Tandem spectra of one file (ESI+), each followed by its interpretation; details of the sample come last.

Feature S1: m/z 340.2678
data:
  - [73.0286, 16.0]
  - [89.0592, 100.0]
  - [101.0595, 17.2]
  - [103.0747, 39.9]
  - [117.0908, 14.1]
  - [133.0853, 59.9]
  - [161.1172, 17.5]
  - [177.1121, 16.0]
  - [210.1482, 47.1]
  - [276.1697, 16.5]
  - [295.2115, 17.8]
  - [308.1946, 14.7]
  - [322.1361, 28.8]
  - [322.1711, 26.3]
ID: Best ion formula, uncertain: C16H38NO6+. Confidence 0.57. Retention 262 s.
Fragment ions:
  73.0286 C3H5O2+
  89.0592 C4H9O2+
  101.0595 C5H9O2+
  103.0747 C5H11O2+
  117.0908 C6H13O2+
  133.0853 C6H13O3+
  161.1172 C8H17O3+
  177.1121 C8H17O4+

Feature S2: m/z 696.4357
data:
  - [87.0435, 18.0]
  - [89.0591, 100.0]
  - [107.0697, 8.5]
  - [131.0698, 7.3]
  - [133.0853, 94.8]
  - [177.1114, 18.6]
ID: Likely HO-PEG15-OH, OCCOCCOCCOCCOCCOCCOCCOCCOCCOCCOCCOCCOCCOCCOCCO (C30H62O16, [M+NH4]+). Likely class: Organooxygen compounds. Confidence 0.89. Retention 266 s.
Chance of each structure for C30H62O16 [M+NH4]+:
  HO-PEG15-OH, OCCOCCOCCOCCOCCOCCOCCOCCOCCOCCOCCOCCOCCOCCOCCO, p=0.89
  not listed, p=0.11
Fragment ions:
  87.0435 C4H7O2+
  89.0591 C4H9O2+ (piece *CCOCCO)
  107.0697 C4H11O3+ (piece *OCCOCCO)
  131.0698 C6H11O3+
  133.0853 C6H13O3+ (piece *CCOCCOCCO)
  177.1114 C8H17O4+ (piece *CCOCCOCCOCCO)

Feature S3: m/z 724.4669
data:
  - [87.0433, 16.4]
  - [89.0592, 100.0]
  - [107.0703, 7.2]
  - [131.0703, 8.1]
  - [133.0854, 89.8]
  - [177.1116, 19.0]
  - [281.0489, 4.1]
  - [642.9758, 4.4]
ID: Best ion formula, uncertain: C32H70NO16+. Confidence 0.59. Retention 266 s.
Chance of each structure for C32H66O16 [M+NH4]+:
  OCCOCCOCCOCCOCCOCCOCCOCCCCOCCOCCOCCOCCOCCOCCOCCO (in silico), p=0.11
  CCOCCOCCOCCOCCOCCOCCOCCOCCOCCOCCOCCOCCOCCOCCOCCO, p=0.04
  not listed, p=0.85
Fragment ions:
  87.0433 C4H7O2+
  89.0592 C4H9O2+
  107.0703 C4H11O3+
  131.0703 C6H11O3+
  133.0854 C6H13O3+
  177.1116 C8H17O4+
  281.0489 C9H13O10+

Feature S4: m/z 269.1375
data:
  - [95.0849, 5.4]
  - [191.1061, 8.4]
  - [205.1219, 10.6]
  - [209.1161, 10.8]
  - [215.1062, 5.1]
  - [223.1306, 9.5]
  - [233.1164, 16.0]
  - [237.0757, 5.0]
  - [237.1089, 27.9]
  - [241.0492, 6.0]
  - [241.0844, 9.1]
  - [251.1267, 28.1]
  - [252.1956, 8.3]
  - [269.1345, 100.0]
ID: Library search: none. No formula scored well. Losses from the precursor: H2O to 251.1267, 2 H2O to 233.1164, C2H4O2 to 209.1161, CH2O2 + H2O to 205.1219. Low-mass fragments fit 95.0849 C7H11+. Retention 268 s.

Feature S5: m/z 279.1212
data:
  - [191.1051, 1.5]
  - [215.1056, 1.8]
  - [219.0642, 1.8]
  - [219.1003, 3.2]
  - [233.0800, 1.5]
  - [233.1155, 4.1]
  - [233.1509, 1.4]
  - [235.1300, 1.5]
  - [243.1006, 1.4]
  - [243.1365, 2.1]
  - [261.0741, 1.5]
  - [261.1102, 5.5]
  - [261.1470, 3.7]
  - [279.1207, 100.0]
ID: Best ion formula, uncertain: C15H19O5+. May be an in-source fragment. Confidence 0.52. Retention 270 s.
Fragment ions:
  191.1051 C12H15O2+ (loss of C3H4O3)
  215.1056 C14H15O2+ (loss of CH2O2 + H2O)
  219.0642 C12H11O4+ (loss of C3H8O)
  219.1003 C13H15O3+ (loss of C2H4O2)
  233.0800 C13H13O4+ (loss of C2H6O)
  233.1155 C14H17O3+ (loss of CH2O2)
  243.1006 C15H15O3+ (loss of 2 H2O)
  261.1102 C15H17O4+ (loss of H2O)
  279.1207 precursor

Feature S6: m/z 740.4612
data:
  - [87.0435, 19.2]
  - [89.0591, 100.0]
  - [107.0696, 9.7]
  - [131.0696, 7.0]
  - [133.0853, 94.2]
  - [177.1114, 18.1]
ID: Likely HO-PEG16-OH, OCCOCCOCCOCCOCCOCCOCCOCCOCCOCCOCCOCCOCCOCCOCCOCCO (C32H66O17, [M+NH4]+). Likely class: Organooxygen compounds. Confidence 0.84. Retention 270 s.
Chance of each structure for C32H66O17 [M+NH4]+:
  HO-PEG16-OH, OCCOCCOCCOCCOCCOCCOCCOCCOCCOCCOCCOCCOCCOCCOCCOCCO, p=0.84
  not listed, p=0.16
Fragment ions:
  87.0435 C4H7O2+
  89.0591 C4H9O2+ (piece *CCOCCO)
  107.0696 C4H11O3+ (piece *OCCOCCO)
  131.0696 C6H11O3+
  133.0853 C6H13O3+ (piece *CCOCCOCCO)
  177.1114 C8H17O4+ (piece *CCOCCOCCOCCO)

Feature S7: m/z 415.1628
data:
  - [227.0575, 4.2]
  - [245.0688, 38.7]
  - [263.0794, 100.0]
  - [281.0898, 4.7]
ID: Reads as metal adduct ion. Confidence 0.54. Retention 275 s.

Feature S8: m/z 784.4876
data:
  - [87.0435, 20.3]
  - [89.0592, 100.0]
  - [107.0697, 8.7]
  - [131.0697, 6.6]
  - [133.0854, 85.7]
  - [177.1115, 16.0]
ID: Likely HO-PEG17-OH, OCCOCCOCCOCCOCCOCCOCCOCCOCCOCCOCCOCCOCCOCCOCCOCCOCCO (C34H70O18, [M+NH4]+). Likely class: Organooxygen compounds. Confidence 0.87. Retention 278 s.
Chance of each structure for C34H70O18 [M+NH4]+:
  HO-PEG17-OH, OCCOCCOCCOCCOCCOCCOCCOCCOCCOCCOCCOCCOCCOCCOCCOCCOCCO, p=0.87
  not listed, p=0.13
Fragment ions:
  87.0435 C4H7O2+
  89.0592 C4H9O2+ (piece *CCOCCO)
  107.0697 C4H11O3+ (piece *OCCOCCO)
  131.0697 C6H11O3+
  133.0854 C6H13O3+ (piece *CCOCCOCCO)
  177.1115 C8H17O4+ (piece *CCOCCOCCOCCO)

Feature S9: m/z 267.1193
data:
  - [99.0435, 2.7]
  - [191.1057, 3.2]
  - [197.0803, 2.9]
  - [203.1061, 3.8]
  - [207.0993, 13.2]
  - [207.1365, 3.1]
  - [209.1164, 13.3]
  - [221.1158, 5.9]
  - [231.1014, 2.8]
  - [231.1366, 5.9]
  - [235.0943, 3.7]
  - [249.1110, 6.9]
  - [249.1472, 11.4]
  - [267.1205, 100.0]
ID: Best ion formula, uncertain: C12H20NaO5+. The call may need more than this one scan. Retention 280 s.

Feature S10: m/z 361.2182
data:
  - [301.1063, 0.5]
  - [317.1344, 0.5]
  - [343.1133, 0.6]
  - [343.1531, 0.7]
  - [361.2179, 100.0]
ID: Ion formula C16H34NaO7+; adduct and structure open. Another ion of the same compound would help confirm this. Retention 283 s.

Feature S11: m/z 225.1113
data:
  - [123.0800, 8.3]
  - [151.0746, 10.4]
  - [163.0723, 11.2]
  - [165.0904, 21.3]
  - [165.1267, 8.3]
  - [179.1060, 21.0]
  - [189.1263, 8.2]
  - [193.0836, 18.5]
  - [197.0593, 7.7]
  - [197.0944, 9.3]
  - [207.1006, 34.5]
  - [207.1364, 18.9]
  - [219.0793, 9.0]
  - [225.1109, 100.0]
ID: Ion C12H17O4+, likely [M+H]+ of C12H16O4; structure open. Confidence 0.88. Retention 283 s.
Fragment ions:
  123.0800 C8H11O+
  151.0746 C9H11O2+ (loss of C3H6O2)
  165.0904 C10H13O2+ (loss of C2H4O2)
  179.1060 C11H15O2+ (loss of CH2O2)
  207.1006 C12H15O3+ (loss of H2O)
  225.1109 precursor

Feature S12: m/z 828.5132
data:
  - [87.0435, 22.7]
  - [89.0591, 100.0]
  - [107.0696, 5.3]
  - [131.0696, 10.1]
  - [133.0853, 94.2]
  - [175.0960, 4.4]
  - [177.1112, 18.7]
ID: Tentatively OCCOCCOCCOCCOCCOCCOCCOCCOCCOCCOCCOCCOCCOCCOCCOCCOCCOCCO (C36H74O19, [M+NH4]+). Likely class: Organooxygen compounds. Confidence 0.70. Retention 285 s.
Chance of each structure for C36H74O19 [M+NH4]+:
  OCCOCCOCCOCCOCCOCCOCCOCCOCCOCCOCCOCCOCCOCCOCCOCCOCCOCCO, p=0.70
  not listed, p=0.30
Fragment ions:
  87.0435 C4H7O2+
  89.0591 C4H9O2+
  107.0696 C4H11O3+
  131.0696 C6H11O3+
  133.0853 C6H13O3+
  175.0960 C8H15O4+
  177.1112 C8H17O4+

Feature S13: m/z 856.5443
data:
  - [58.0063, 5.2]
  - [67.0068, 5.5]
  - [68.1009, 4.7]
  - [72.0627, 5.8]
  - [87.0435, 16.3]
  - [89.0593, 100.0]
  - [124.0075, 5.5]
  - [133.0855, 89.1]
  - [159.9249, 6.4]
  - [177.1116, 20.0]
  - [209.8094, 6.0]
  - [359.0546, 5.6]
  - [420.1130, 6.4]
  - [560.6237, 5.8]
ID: Best ion formula, uncertain: C38H82NO19+. Likely class: Organooxygen compounds. Confidence 0.66. Retention 285 s.
Chance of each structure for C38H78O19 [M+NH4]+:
  CCC(CO)(COCCOCCOCCOCCOCCOCCOCCOCCO)COCCOCCOCCOCCOCCOCCOCCOCCO (in silico), p=0.08
  OCCOCCOCCOCCOCCOCCOCCOCCOCCCCOCCOCCOCCOCCOCCOCCOCCOCCOCCO, p=0.04
  not listed, p=0.88
Fragment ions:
  87.0435 C4H7O2+
  89.0593 C4H9O2+
  133.0855 C6H13O3+
  177.1116 C8H17O4+

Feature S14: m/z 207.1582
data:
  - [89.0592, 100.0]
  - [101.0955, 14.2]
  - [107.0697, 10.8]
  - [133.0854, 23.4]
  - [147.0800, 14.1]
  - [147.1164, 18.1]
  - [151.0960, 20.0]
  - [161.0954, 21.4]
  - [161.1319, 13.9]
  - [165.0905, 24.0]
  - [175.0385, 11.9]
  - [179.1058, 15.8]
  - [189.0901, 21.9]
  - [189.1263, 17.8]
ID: Tentatively Triethylene glycol monobutyl ether, CCCCOCCOCCOCCO (C10H22O4, [M+H]+). Retention 287 s.

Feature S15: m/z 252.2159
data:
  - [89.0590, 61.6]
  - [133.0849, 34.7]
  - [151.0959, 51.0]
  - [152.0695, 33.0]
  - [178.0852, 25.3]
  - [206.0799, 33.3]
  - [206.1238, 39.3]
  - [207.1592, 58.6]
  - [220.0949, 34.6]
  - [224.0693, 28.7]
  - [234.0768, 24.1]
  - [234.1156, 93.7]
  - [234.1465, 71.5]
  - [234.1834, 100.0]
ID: Best ion formula, uncertain: C12H30NO4+. Retention 287 s.

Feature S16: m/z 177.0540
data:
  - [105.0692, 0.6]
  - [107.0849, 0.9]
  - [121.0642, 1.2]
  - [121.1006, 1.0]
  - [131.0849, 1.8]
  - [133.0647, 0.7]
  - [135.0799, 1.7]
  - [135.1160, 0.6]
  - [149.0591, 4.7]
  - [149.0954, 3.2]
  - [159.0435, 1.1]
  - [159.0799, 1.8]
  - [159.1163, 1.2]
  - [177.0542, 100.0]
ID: Best ion formula, uncertain: C10H9O3+. The call may need more than this one scan. Retention 289 s.

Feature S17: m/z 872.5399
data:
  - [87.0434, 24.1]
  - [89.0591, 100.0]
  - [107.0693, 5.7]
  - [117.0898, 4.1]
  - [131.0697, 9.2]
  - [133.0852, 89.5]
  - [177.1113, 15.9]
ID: Likely OCCOCCOCCOCCOCCOCCOCCOCCOCCOCCOCCOCCOCCOCCOCCOCCOCCOCCOCCO (C38H78O20, [M+NH4]+). Likely class: Organooxygen compounds. Confidence 0.73. Retention 291 s.
Chance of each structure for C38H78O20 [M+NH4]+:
  OCCOCCOCCOCCOCCOCCOCCOCCOCCOCCOCCOCCOCCOCCOCCOCCOCCOCCOCCO, p=0.73
  not listed, p=0.27
Fragment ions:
  87.0434 C4H7O2+
  89.0591 C4H9O2+ (piece *CCOCCO)
  107.0693 C4H11O3+ (piece *OCCOCCO)
  117.0898 C6H13O2+
  131.0697 C6H11O3+
  133.0852 C6H13O3+ (piece *CCOCCOCCO)
  177.1113 C8H17O4+ (piece *CCOCCOCCOCCO)

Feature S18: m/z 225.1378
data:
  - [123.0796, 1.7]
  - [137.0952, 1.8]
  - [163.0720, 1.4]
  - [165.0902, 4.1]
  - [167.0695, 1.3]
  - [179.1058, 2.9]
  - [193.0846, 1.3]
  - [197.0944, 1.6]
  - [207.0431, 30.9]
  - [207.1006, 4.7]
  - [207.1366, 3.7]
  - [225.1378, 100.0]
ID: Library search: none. No formula scored well. Retention 292 s.

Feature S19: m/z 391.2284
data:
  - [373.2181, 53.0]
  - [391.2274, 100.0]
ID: Best ion formula, uncertain: C17H36NaO8+. Confidence 0.54. Retention 294 s.
Fragment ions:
  373.2181 C17H34NaO7+ (loss of H2O)
  391.2274 precursor

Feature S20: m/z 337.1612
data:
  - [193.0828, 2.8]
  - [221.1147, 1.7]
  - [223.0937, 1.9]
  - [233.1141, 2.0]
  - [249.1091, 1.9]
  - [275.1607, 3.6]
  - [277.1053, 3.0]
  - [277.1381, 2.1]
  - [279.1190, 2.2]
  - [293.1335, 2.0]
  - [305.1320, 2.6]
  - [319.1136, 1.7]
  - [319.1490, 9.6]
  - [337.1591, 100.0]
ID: Ion C16H26NaO6+, likely [M+Na]+ of C16H26O6; structure open. This scan alone may not settle the call. Confidence 0.89. Retention 296 s.
Fragment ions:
  193.0828 C9H14NaO3+
  221.1147 C11H18NaO3+
  223.0937 C10H16NaO4+
  233.1141 C12H18NaO3+
  249.1091 C12H18NaO4+ (loss of C4H8O2)
  275.1607 C15H24NaO3+ (loss of CH2O3)
  279.1190 C13H20NaO5+ (loss of C3H6O)
  337.1591 precursor

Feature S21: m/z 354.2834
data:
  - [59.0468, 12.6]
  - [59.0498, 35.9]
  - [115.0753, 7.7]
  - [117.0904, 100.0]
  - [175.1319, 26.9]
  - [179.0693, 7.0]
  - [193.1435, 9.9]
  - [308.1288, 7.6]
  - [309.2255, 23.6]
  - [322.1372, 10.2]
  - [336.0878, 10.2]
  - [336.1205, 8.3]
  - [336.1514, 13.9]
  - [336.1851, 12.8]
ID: Ion C17H40NO6+, likely [M+NH4]+ of C17H36O6; structure open. This scan alone may not settle the call. Confidence 0.88. Retention 297 s.
Chance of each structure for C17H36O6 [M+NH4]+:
  CCOCC(C)OCC(C)OCC(C)OCC(C)OCC(C)O, p=0.15
  CCOC(C)COC(C)COC(C)COC(C)COC(C)CO, p=0.11
  not listed, p=0.74
Fragment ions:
  59.0498 C3H7O+
  115.0753 C6H11O2+
  117.0904 C6H13O2+
  175.1319 C9H19O3+
  309.2255 C15H33O6+ (loss of C2H7N)

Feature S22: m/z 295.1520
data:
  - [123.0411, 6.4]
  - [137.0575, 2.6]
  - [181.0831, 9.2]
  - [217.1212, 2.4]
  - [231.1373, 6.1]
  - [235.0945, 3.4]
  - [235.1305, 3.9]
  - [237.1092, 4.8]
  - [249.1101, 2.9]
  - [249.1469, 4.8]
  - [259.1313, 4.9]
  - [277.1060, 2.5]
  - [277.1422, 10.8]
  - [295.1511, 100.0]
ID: Best ion formula, uncertain: C16H23O5+. This scan alone may not settle the call. Confidence 0.83. Retention 302 s.
Fragment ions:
  217.1212 C14H17O2+ (loss of C2H6O3)
  231.1373 C15H19O2+ (loss of CH2O2 + H2O)
  235.0945 C13H15O4+ (loss of C3H8O)
  249.1101 C14H17O4+ (loss of C2H6O)
  249.1469 C15H21O3+ (loss of CH2O2)
  259.1313 C16H19O3+ (loss of 2 H2O)
  277.1422 C16H21O4+ (loss of H2O)
  295.1511 precursor

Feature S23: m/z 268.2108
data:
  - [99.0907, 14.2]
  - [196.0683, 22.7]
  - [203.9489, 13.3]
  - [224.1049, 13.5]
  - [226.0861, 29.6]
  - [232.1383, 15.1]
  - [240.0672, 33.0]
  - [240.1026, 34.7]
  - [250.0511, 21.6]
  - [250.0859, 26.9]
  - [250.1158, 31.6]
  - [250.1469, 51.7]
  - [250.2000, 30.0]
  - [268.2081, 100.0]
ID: Best ion formula, uncertain: C12H30NO5+. Another ion of the same compound would help confirm this. Retention 308 s.

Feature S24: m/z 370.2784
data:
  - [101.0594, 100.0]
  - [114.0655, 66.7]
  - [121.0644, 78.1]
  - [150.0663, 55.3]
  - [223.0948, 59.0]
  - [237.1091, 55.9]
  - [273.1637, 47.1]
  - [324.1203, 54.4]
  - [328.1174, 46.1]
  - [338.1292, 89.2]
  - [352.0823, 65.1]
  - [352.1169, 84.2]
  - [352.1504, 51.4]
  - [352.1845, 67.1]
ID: Ion formula C17H40NO7+; adduct and structure open. Another ion of the same compound would help confirm this. Retention 310 s.

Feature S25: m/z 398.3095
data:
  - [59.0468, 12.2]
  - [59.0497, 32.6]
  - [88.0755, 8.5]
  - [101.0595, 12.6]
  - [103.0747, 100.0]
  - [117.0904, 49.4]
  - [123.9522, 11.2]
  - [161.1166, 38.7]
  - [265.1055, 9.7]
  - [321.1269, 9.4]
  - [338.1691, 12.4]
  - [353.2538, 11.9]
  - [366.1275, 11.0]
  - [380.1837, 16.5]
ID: Ion C19H44NO7+, likely [M+NH4]+ of C19H40O7; structure open. This scan alone may not settle the call. Confidence 0.78. Retention 311 s.
Fragment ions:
  59.0497 C3H7O+
  101.0595 C5H9O2+
  103.0747 C5H11O2+
  117.0904 C6H13O2+
  161.1166 C8H17O3+

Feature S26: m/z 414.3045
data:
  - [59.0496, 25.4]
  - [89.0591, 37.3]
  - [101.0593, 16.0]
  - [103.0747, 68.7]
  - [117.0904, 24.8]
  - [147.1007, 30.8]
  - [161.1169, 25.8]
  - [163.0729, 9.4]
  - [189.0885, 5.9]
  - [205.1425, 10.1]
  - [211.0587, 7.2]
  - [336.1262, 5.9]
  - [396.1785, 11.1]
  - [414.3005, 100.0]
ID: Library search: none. No formula scored well. Low-mass fragments fit 161.1169 C8H17O3+, 147.1007 C7H15O3+, 117.0904 C6H13O2+, 103.0747 C5H11O2+, 101.0593 C5H9O2+, 89.0591 C4H9O2+. Commonly read as 89.0591 (polyethylene glycol unit), though other structures fit. Retention 318 s.

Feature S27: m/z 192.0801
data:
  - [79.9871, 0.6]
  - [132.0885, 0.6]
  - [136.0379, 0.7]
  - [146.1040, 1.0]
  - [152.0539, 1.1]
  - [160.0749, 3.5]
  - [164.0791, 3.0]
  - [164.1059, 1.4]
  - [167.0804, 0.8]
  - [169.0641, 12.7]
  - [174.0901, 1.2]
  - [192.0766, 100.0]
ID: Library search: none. No formula scored well. Retention 322 s.

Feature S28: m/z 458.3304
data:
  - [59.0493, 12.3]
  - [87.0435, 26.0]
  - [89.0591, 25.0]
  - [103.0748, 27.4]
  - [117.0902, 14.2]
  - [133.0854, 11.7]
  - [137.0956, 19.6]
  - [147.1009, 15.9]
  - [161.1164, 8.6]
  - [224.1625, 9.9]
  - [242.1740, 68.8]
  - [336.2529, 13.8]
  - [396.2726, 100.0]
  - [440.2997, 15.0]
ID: Best ion formula, uncertain: C21H48NO9+. Likely class: Organooxygen compounds. This scan alone may not settle the call. Confidence 0.79. Retention 323 s.
Fragment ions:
  59.0493 C3H7O+
  87.0435 C4H7O2+
  89.0591 C4H9O2+
  103.0748 C5H11O2+
  117.0902 C6H13O2+
  133.0854 C6H13O3+
  137.0956 C9H13O+
  147.1009 C7H15O3+
  161.1164 C8H17O3+
  224.1625 C13H22NO2+
  242.1740 C13H24NO3+

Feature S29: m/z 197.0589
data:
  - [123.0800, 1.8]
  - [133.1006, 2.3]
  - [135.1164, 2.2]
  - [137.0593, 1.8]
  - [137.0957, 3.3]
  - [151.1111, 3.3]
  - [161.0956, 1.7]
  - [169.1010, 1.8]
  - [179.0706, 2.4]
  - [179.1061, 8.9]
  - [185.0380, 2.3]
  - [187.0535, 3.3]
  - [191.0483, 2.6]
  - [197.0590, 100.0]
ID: Best ion formula, uncertain: C13H9O2+. May be an in-source fragment. Retention 326 s.

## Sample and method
Source given for the study: environmental samples
MS platform: LTQ Orbitrap Elite
Sample: material: sea spray aerosol on filter
Title: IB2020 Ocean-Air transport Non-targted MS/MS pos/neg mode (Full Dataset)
